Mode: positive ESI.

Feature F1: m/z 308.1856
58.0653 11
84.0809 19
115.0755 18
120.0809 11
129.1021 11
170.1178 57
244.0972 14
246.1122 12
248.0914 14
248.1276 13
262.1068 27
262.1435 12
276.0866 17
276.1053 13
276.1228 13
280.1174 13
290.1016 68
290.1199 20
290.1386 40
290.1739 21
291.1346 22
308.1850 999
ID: Ion formula probably C17H26NO4+. A better scan would help confirm this. Retention 7.8 min.

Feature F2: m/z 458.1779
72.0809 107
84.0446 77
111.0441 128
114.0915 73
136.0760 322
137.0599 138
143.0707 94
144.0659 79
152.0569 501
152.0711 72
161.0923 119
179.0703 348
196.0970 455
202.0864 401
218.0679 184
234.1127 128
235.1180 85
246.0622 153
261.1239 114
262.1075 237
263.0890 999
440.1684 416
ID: Likely formula C20H23N7O6 ([M+H]+, ion C20H24N7O6+). Class: Carboxylic acids and derivatives. Retention 7.8 min.
Peak formulas, by exact mass: 72.0809: C4H10N+; 84.0446: C4H6NO+; 111.0441: C6H7O2+; 114.0915: C6H12NO+; 136.0760: C8H10NO+; 137.0599: C8H9O2+; 143.0707: C7H11O3+; 144.0659: C6H10NO3+; 152.0569: C5H6N5O+; 152.0711: C8H10NO2+; 161.0923: C6H13N2O3+; 179.0703: C10H11O3+; 196.0970: C10H14NO3+; 202.0864: C12H12NO2+; 218.0679: C9H8N5O2+; 234.1127: C13H16NO3+; 235.1180: C10H19O6+; 246.0622: C10H8N5O3+; 261.1239: C14H17N2O3+; 262.1075: C14H16NO4+; 263.0890: C10H11N6O3+; 440.1684: C20H22N7O5+ loss of H2O

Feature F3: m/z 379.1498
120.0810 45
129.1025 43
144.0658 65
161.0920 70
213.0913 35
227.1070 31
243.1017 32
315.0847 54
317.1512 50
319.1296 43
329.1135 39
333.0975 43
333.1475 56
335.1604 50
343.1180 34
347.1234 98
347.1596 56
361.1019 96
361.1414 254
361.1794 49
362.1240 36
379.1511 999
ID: Ion formula probably C18H23N2O7+. Retention 7.9 min.
Peak formulas, by exact mass: 120.0810: C8H10N+; 129.1025: C6H13N2O+; 144.0658: C6H10NO3+; 161.0920: C6H13N2O3+; 213.0913: C14H13O2+; 227.1070: C15H15O2+; 243.1017: C15H15O3+; 319.1296: C16H19N2O5+ loss of C2H4O2; 329.1135: C17H17N2O5+ loss of CH6O2; 333.0975: C17H17O7+ loss of CH6N2; 335.1604: C17H23N2O5+ loss of CO2; 347.1234: C17H19N2O6+ loss of CH4O; 362.1240: C18H20NO7+ loss of NH3; 379.1511: C18H23N2O7+ (precursor)

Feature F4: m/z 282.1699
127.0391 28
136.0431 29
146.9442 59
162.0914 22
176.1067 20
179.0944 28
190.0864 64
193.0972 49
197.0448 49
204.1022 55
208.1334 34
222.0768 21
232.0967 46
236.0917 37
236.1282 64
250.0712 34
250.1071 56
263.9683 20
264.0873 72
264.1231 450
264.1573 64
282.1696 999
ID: Ion formula probably C15H24NO4+. A better scan would help confirm this. Retention 7.9 min.

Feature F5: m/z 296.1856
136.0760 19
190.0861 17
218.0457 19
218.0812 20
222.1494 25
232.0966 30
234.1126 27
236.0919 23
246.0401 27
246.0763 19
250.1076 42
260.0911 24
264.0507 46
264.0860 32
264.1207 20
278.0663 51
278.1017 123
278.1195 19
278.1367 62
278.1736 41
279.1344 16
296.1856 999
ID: Ion formula probably C16H26NO4+. This ion alone may not settle the call. Retention 7.9 min.

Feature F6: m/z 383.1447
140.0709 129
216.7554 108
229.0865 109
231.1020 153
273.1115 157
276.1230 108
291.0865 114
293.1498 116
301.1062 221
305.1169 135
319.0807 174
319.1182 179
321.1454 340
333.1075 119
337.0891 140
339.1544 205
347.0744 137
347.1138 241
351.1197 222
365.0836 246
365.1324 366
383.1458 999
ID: Reads as metal adduct ion. Retention 7.9 min.

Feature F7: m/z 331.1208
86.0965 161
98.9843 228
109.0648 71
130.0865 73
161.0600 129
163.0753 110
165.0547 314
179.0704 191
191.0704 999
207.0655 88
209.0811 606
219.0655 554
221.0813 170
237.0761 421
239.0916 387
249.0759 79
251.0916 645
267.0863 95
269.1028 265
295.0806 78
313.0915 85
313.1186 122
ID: Reads as calcium adduct ion (CaC17H23O4+). Retention 7.9 min.

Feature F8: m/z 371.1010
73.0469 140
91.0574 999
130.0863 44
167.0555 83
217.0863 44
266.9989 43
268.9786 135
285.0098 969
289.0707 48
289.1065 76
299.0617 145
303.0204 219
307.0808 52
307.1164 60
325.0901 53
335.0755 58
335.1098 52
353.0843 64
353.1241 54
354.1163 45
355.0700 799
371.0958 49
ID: Tentatively COC(=O)CCN1CCN(c2cccc(SC(F)(F)F)c2)CC1 or a related isomer (C15H19F3N2O2S, [M+Na]+). Retention 7.9 min.
Peak formulas, by exact mass: 91.0574: C4H11S+; 130.0863: C6H12NO2+; 289.1065: C14H19F2O2S+ loss of CFN2Na; 355.0700: C14H15F3N2NaO2S+ loss of CH4

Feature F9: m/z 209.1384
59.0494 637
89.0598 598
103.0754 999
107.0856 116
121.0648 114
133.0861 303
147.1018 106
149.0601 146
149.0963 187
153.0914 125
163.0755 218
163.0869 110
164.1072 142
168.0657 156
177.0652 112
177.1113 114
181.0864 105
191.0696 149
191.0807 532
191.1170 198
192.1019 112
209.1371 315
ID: Tentatively COCCOCCOCCOCCO or a related isomer (C9H20O5, [M+H]+). Retention 7.9 min.
Peak formulas, by exact mass: 59.0494: C3H7O+; 89.0598: C4H9O2+; 103.0754: C5H11O2+; 107.0856: C8H11+; 121.0648: C8H9O+ loss of CH12O4; 133.0861: C6H13O3+ loss of C3H8O2; 147.1018: C7H15O3+ loss of C2H6O2; 177.1113: C8H17O4+ loss of CH4O; 209.1371: C9H21O5+ (precursor)
Candidates for C9H20O5 [M+H]+, with the chance of each: COCCOCCOCCOCCO, p=0.20; not listed, p=0.80

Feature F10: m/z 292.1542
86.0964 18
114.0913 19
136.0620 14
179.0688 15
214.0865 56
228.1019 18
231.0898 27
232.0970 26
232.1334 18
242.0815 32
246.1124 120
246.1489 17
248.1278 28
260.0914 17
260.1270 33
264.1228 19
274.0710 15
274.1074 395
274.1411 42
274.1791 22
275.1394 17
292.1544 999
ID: Ion formula probably C16H22NO4+. A better scan would help confirm this. Retention 7.9 min.

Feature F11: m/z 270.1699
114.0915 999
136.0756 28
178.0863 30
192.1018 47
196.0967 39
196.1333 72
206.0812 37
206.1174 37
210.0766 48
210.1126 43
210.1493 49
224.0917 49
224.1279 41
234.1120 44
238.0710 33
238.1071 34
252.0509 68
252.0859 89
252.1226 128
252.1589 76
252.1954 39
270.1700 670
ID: Ion formula probably C14H24NO4+. Retention 7.9 min.
Peak formulas, by exact mass: 114.0915: C6H12NO+; 192.1018: C11H14NO2+ loss of C3H10O2; 196.1333: C11H18NO2+ loss of C3H6O2; 210.1126: C11H16NO3+ loss of C3H8O; 210.1493: C12H20NO2+ loss of C2H4O2; 224.1279: C12H18NO3+ loss of C2H6O; 252.1589: C14H22NO3+ loss of H2O; 270.1700: C14H24NO4+ (precursor)

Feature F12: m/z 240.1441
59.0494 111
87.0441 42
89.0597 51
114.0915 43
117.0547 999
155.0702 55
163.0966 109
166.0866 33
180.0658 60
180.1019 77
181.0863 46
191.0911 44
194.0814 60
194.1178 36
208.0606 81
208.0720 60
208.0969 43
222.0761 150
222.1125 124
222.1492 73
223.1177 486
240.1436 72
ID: Tentatively methyl 2-[2-[2-(2-hydroxyethoxy)ethoxy]ethoxy]acetate, COC(=O)COCCOCCOCCO or a related isomer (C9H18O6, [M+NH4]+). Class: Carboxylic acids and derivatives. Retention 7.9 min.
Peak formulas, by exact mass: 59.0494: C3H7O+; 87.0441: C4H7O2+; 89.0597: C4H9O2+; 117.0547: C5H9O3+; 155.0702: C8H11O3+ loss of CH11NO3; 163.0966: C7H15O4+ loss of C2H7NO2; 191.0911: C8H15O5+ loss of CH7NO; 223.1177: C9H19O6+ loss of NH3; 240.1436: C9H22NO6+ (precursor)
Candidates for C9H18O6 [M+NH4]+, with the chance of each: methyl 2-[2-[2-(2-hydroxyethoxy)ethoxy]ethoxy]acetate, COC(=O)COCCOCCOCCO, p=0.44; 2-[2-(2-hydroxyethoxy)ethoxy]ethyl 2-methoxyacetate, COCC(=O)OCCOCCOCCO, p=0.04; not listed, p=0.52

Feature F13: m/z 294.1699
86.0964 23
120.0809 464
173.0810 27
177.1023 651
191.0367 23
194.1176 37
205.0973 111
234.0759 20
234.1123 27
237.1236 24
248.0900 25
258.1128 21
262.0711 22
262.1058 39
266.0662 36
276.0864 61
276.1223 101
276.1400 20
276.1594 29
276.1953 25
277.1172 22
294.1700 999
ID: Ion formula probably C16H24NO4+. The call may need more than this one scan. Retention 7.9 min.

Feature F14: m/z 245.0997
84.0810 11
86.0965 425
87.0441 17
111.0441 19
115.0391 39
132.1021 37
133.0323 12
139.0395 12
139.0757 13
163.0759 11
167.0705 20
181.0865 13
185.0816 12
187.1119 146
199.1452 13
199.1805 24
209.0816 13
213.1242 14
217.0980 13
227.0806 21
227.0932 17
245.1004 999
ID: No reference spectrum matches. Formula: undetermined. Low-mass fragments fit 86.0965 C5H12N+. Possible markers: 86.0965 (leucine or isoleucine immonium). Retention 7.9 min.

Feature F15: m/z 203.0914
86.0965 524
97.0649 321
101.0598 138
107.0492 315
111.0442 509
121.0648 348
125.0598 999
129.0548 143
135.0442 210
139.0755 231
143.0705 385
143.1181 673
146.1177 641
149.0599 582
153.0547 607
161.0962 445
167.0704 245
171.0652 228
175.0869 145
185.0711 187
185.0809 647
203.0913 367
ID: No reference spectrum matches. Formula: undetermined. Mass differences fit H2O to 185.0809, 2 H2O to 167.0704, 3 H2O to 149.0599, C2H4O2 to 143.0705. Low-mass fragments fit 171.0652 C8H11O4+, 143.0705 C7H11O3+, 139.0755 C8H11O2+, 129.0548 C6H9O3+, 125.0598 C7H9O2+, 111.0442 C6H7O2+, 101.0598 C5H9O2+, 97.0649 C6H9O+. Retention 7.9 min.

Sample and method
Source given for the study: environmental samples
Extract: PPL solid-phase extraction
Method: laboratory 24
Material: algae extract 15% in marine DOM
Dataset: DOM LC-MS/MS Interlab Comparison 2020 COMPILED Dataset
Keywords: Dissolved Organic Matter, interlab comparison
